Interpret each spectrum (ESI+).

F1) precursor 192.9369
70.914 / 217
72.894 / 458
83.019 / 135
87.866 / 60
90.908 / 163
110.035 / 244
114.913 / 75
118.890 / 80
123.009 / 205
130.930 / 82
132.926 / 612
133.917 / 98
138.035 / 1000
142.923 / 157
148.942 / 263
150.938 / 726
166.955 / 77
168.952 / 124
Likely inorganic or metal-containing ion. (p = 0.80). Observed at 9.8 min.

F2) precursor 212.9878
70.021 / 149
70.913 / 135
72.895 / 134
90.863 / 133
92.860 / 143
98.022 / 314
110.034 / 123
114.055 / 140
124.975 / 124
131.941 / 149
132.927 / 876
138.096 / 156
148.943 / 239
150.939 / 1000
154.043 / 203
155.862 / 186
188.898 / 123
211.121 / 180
Likely inorganic or metal-containing ion. (p = 0.80). Observed at 9.7 min.

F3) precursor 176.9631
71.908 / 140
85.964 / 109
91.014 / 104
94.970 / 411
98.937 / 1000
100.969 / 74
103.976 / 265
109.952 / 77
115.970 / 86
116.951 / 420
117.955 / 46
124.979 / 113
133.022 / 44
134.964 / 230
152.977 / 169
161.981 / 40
Likely inorganic or metal-containing ion. (p = 0.80). Observed at 4.7 min.

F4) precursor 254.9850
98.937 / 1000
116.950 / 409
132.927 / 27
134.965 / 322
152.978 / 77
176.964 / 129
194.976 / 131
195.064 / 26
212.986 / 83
Likely inorganic or metal-containing ion. (p = 0.80). Observed at 4.6 min.

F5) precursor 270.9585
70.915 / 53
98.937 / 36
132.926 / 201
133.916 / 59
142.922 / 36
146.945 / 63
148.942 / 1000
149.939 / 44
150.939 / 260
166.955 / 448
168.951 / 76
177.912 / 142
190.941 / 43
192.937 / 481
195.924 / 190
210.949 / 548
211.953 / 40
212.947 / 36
Likely inorganic or metal-containing ion. (p = 0.80). Observed at 9.7 min.

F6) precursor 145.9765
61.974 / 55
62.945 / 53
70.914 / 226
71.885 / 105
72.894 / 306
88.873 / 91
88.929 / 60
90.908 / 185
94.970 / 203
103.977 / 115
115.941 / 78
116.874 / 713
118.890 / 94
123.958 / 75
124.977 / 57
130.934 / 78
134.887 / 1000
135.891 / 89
Likely inorganic or metal-containing ion. (p = 0.80). Observed at 9.7 min.

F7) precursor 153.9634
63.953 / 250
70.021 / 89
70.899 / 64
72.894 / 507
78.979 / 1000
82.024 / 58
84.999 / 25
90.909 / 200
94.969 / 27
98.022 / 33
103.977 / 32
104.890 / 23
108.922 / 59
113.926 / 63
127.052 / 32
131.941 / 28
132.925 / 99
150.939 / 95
Likely inorganic or metal-containing ion. (p = 0.65). Observed at 10.0 min.

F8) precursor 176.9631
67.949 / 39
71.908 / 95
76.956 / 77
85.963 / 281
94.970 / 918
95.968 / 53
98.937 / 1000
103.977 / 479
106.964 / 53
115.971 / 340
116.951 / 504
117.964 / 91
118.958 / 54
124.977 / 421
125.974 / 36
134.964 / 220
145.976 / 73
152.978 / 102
Likely inorganic or metal-containing ion. (p = 0.80). Observed at 9.8 min.

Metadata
Species named by the depositors: Paenibacillus
Mass spectrometer: impact HD
Preparation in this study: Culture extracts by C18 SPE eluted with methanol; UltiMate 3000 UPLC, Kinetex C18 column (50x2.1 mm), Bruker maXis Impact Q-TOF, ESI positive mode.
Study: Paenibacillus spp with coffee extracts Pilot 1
Keywords: Paenibacillus, Coffee
Accession: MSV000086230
